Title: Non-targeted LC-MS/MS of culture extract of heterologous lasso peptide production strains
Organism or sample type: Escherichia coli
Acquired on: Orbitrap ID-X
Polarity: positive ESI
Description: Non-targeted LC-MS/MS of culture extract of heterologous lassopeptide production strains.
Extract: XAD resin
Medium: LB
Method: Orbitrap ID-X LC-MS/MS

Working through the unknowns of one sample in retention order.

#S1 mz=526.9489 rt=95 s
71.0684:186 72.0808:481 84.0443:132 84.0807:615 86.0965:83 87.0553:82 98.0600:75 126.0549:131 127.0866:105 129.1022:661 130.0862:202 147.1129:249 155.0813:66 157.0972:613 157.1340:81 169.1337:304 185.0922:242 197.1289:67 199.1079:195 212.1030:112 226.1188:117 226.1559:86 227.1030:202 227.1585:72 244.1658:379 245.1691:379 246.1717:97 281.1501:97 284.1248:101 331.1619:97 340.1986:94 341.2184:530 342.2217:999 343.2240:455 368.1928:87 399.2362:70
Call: Low-mass fragments fit 169.1337 C9H17N2O+, 157.1340 C8H17N2O+, 157.0972 C7H13N2O2+, 155.0813 C7H11N2O2+, 147.1129 C6H15N2O2+, 130.0862 C6H12NO2+, 129.1022 C6H13N2O+, 127.0866 C6H11N2O+, 126.0549 C6H8NO2+, 98.0600 C5H8NO+, 87.0553 C3H7N2O+, 86.0965 C5H12N+, 84.0807 C5H10N+, 84.0443 C4H6NO+, 72.0808 C4H10N+. Commonly read as 84.0807 (lysine or pipecolate immonium), though other structures fit.

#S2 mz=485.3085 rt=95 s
70.0651:999[C4H8N+] 72.0807:47[C4H10N+] 84.0444:46[C4H6NO+] 84.0808:381[C5H10N+] 86.0964:475[C5H12N+] 101.1074:32 110.0713:118[C5H8N3+] 115.0867:33 129.1023:751[C6H13N2O+] 130.0500:66[C5H8NO3+] 130.0863:54[C6H12NO2+] 131.1180:126[C6H15N2O+] 141.1024:337[C7H13N2O+] 147.0765:226[C5H11N2O3+] 147.1130:124[C6H15N2O2+] 169.0975:433[C8H13N2O2+] 187.1082:32 189.1237:81[C8H17N2O3+] 200.1398:54[C9H18N3O2+] 225.1240:64[C11H17N2O3+] 226.1191:66[C10H16N3O3+] 226.1557:170[C11H20N3O2+] 227.1032:59 229.1553:174[C11H21N2O3+] 242.1505:105[C11H20N3O3+] 244.1300:938[C10H18N3O4+] 244.1660:934[C11H22N3O3+] 254.1507:31 257.1978:33 286.1770:848[C13H24N3O4+] 485.3084:219[C22H41N6O6+ precursor]
Call: Ion C22H41N6O6+, likely [M+H]+ of C22H40N6O6; structure open. Confidence 0.84.
Candidates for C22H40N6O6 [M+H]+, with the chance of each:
CCC(C)C(N)C(=O)NC(CCC(N)=O)C(=O)N1CCCC1C(=O)NC(CCCCN)C(=O)O (in silico) 7%
CC(C)CC(N)C(=O)NC(CCC(N)=O)C(=O)N1CCCC1C(=O)NC(CCCCN)C(=O)O (in silico) 5%
other 88%

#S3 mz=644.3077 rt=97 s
84.0807:146[C5H10N+] 101.1073:31 129.1022:200[C6H13N2O+] 130.0863:58[C6H12NO2+] 147.1129:177[C6H15N2O2+] 226.1554:235[C11H20N3O2+] 244.1659:999[C11H22N3O3+] 266.1141:107 309.1565:33 315.2032:120[C14H27N4O4+] 330.1123:584 337.1514:37 401.1499:37 580.3089:288[C26H42N7O8+ loss of CH4OS] 644.3072:390[C27H46N7O9S+ precursor]
Call: Ion formula probably C27H46N7O9S+. Confidence 0.68.

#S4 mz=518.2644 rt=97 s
70.0652:257[C4H8N+] 84.0808:142[C5H10N+] 128.0707:127[C6H10NO2+] 129.1023:195[C6H13N2O+] 130.0863:68[C6H12NO2+] 147.1129:164[C6H15N2O2+] 176.0741:353[C7H14NO2S+] 226.1553:167[C11H20N3O2+] 244.1656:999[C11H22N3O3+] 247.1113:245 275.1064:63 315.2027:67[C14H27N4O4+] 518.2626:125[C22H40N5O7S+ precursor]
Call: Ion C22H40N5O7S+, likely [M+H]+ of C22H39N5O7S; structure open. Class: Polypeptides. Confidence 0.86.

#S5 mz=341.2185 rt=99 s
70.0651:999[C4H8N+] 72.0808:79[C4H10N+] 84.0808:135[C5H10N+] 86.0964:198[C5H12N+] 110.0713:44[C5H8N3+] 129.1023:99[C6H13N2O+] 133.0608:68[C4H9N2O3+] 183.1495:87[C10H19N2O+] 213.0873:72[C9H13N2O4+] 230.1139:341[C9H16N3O4+]
Call: [M+H]+ of C16H28N4O4; probably prolylprolyllysine, NCCCCC(NC(=O)C1CCCN1C(=O)C1CCCN1)C(=O)O or a near isomer. Confidence 0.79.
Candidates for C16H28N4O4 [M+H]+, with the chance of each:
prolylprolyllysine, NCCCCC(NC(=O)C1CCCN1C(=O)C1CCCN1)C(=O)O 32%
other 68%

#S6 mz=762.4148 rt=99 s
84.0442:181[C4H6NO+] 84.0807:98[C5H10N+] 101.0708:214[C4H9N2O+] 129.1022:885[C6H13N2O+] 130.1058:116 136.0757:921[C8H10NO+] 137.0790:248 156.0774:67[C6H10N3O2+] 181.0975:452[C9H13N2O2+] 182.1006:148 215.1396:313[C10H19N2O3+] 216.1424:108 222.1235:82[C11H16N3O2+] 226.1554:84[C11H20N3O2+] 239.1131:65 239.1190:68 239.1510:999[C11H19N4O2+] 240.1348:901[C11H18N3O3+] 240.1551:289 241.1382:458 253.1303:69[C11H17N4O3+] 257.1265:79[C11H13N8+] 257.1614:409[C11H21N4O3+] 258.1641:203 275.1031:125 276.1065:98 292.1305:701[C15H14N7+] 293.1337:406 343.2335:128[C16H31N4O4+] 344.2382:115[C25H30N+] 403.1630:76[C20H19N8O2+] 404.1659:102 420.1904:284 421.1922:400[C16H29N4O9+] 472.2977:64 549.2869:266
Call: Ion C35H56N9O10+, likely [M+H]+ of C35H55N9O10; structure open. Confidence 0.88.
Candidates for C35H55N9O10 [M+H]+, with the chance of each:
CC(C)C(NC(=O)C1CCCN1C(=O)C(CCCCN)NC(=O)C(CCC(N)=O)NC(=O)C(CCC(N)=O)NC(=O)C(N)Cc1ccc(O)cc1)C(=O)O (in silico) 21%
other 79%

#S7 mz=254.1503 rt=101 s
70.0649:999[C4H8N+] 72.0805:82[C4H10N+] 83.0601:36 84.0441:116[C4H6NO+] 84.0805:57[C5H10N+] 86.0961:77[C5H12N+] 98.0598:35 109.0758:73[C6H9N2+] 110.0710:239[C5H8N3+] 111.0745:73 125.0707:39 127.0864:402[C6H11N2O+] 155.0813:62[C7H11N2O2+ loss of C5H9NO] 167.1178:46[C9H15N2O+ loss of C3H5NO2] 194.1286:31 195.1129:196[C10H15N2O2+ loss of C2H5NO]
Call: Ion formula probably C12H20N3O3+. Confidence 0.81.

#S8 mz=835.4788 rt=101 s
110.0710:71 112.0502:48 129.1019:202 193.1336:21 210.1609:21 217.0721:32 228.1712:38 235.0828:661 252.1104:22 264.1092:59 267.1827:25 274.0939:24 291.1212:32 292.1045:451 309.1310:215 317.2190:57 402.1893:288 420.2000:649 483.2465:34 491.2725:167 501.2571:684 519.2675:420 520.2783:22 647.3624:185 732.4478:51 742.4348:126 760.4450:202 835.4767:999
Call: Neutral losses: C2H5NO2 to 760.4450. Low-mass fragments fit 129.1019 C6H13N2O+, 112.0502 C4H6N3O+, 110.0710 C5H8N3+.

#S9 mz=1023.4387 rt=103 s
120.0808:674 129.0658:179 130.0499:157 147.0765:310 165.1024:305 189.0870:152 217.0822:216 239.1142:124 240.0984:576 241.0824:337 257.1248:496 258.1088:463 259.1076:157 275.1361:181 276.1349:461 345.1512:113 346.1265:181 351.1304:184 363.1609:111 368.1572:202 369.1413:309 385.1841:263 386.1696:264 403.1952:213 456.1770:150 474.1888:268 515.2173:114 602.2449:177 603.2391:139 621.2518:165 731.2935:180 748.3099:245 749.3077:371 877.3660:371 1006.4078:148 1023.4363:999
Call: Neutral losses: NH3 to 1006.4078. Low-mass fragments fit 165.1024 C9H13N2O+, 147.0765 C5H11N2O3+, 130.0499 C5H8NO3+, 129.0658 C5H9N2O2+, 120.0808 C8H10N+. Commonly read as 120.0808 (phenylalanine immonium), though other structures fit.

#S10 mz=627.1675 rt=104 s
86.0964:35 97.0284:998[C5H5O2+] 111.0441:56[C6H7O2+] 129.1022:49[C6H13N2O+] 136.0618:999[C5H6N5+] 152.0568:534[C5H6N5O+] 226.1553:44[C11H20N3O2+] 227.0319:94 232.0833:99[C10H10N5O2+] 244.1659:61[C11H22N3O3+] 245.1688:32 323.0529:92 341.2185:100[C17H25N8+] 342.2214:119 362.0862:386 442.2669:55 443.2695:129 458.1074:145 476.1172:201 492.1121:96
Call: Tentatively COC1C(CO)OC(n2cnc3c(=O)[nH]c(N)nc32)C1OP(=O)(O)OCC1OC(n2cnc3c(N)ncnc32)C(O)C1O or a related isomer (C21H27N10O11P, [M+H]+). Class: Purine nucleotides. Confidence 0.52.

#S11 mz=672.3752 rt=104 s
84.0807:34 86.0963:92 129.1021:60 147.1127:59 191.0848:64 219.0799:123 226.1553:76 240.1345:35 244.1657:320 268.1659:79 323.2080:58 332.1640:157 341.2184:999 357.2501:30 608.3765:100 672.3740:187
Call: Low-mass fragments fit 147.1127 C6H15N2O2+, 129.1021 C6H13N2O+, 86.0963 C5H12N+.

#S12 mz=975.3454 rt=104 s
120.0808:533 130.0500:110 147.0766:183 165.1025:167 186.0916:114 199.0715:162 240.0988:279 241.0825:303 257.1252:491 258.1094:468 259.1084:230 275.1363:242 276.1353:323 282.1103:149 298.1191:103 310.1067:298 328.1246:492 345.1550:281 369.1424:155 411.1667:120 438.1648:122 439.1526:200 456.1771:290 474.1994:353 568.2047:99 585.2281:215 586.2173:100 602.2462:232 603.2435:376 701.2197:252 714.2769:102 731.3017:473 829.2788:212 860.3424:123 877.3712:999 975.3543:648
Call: Low-mass fragments fit 165.1025 C9H13N2O+, 147.0766 C5H11N2O3+, 130.0500 C5H8NO3+, 120.0808 C8H10N+. Commonly read as 120.0808 (phenylalanine immonium), though other structures fit.

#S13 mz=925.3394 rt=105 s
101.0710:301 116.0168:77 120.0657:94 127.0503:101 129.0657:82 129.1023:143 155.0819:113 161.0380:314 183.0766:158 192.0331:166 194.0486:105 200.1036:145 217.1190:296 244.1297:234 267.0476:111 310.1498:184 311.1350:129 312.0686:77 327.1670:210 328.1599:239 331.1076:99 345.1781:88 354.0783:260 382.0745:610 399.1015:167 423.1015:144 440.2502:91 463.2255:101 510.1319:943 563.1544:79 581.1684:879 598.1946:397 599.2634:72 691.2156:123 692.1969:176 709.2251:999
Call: Low-mass fragments fit 155.0819 C7H11N2O2+, 129.1023 C6H13N2O+, 129.0657 C5H9N2O2+, 127.0503 C5H7N2O2+, 120.0657 C4H10NO3+, 101.0710 C4H9N2O+.

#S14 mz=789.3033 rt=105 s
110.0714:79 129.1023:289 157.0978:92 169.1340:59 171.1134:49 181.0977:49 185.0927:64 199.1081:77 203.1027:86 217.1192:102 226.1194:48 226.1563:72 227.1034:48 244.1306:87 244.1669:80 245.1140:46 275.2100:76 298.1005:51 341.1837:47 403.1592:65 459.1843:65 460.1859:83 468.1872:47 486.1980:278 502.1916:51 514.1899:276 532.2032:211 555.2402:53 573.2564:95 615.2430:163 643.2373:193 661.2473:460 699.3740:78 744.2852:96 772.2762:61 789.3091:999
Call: Neutral losses: NH3 to 772.2762. Low-mass fragments fit 169.1340 C9H17N2O+, 129.1023 C6H13N2O+, 110.0714 C5H8N3+. Commonly read as 110.0714 (histidine immonium), though other structures fit.

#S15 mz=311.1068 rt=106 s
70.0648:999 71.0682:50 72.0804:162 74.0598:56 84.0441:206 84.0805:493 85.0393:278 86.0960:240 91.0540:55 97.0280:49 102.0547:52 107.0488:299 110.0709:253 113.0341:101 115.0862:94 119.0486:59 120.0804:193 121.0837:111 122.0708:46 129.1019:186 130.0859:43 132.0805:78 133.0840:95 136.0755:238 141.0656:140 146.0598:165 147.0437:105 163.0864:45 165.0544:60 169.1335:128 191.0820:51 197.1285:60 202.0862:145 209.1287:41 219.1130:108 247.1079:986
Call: Candidate ion formulas, none certain: C14H19N2O4S+ 0.64. The first would be C14H18N2O4S as [M+H]+. Under C14H19N2O4S+: fragments: 247.1079 C13H15N2O3+, 219.1130 C12H15N2O2+, 209.1287 C11H17N2O2+, 202.0862 C12H12NO2+, 197.1285 C10H17N2O2+, 191.0820 C10H11N2O2+, 165.0544 C9H9O3+, 163.0864 C9H11N2O+, 147.0437 C9H7O2+, 146.0598 C9H8NO+, 141.0656 C6H9N2O2+, 136.0755 C8H10NO+, 132.0805 C9H10N+, 130.0859 C6H12NO2+, 129.1019 C6H13N2O+, 120.0804 C8H10N+, 119.0486 C8H7O+, 115.0862 C5H11N2O+, 113.0341 C4H5N2O2+, 107.0488 C7H7O+, 102.0547 C4H8NO2+, 97.0280 C5H5O2+, 91.0540 C7H7+, 86.0960 C5H12N+, 85.0393 C3H5N2O+, 84.0805 C5H10N+, 84.0441 C4H6NO+, 74.0598 C3H8NO+, 72.0804 C4H10N+, 70.0648 C4H8N+.

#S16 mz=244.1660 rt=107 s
70.0650:999[C4H8N+] 84.0807:290[C5H10N+] 129.1024:77[C6H13N2O+] 130.0865:102[C6H12NO2+] 147.1131:69[C6H15N2O2+ loss of C5H7NO]
Call: Tentatively Lysylproline, NCCCCC(N)C(=O)N1CCCC1C(=O)O or a related isomer (C11H21N3O3, [M+H]+). Confidence 0.50.
Candidates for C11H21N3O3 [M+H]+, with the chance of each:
Lysylproline, NCCCCC(N)C(=O)N1CCCC1C(=O)O 12%
prolyllysine, NCCCCC(NC(=O)C1CCCN1)C(=O)O 12%
other 76%
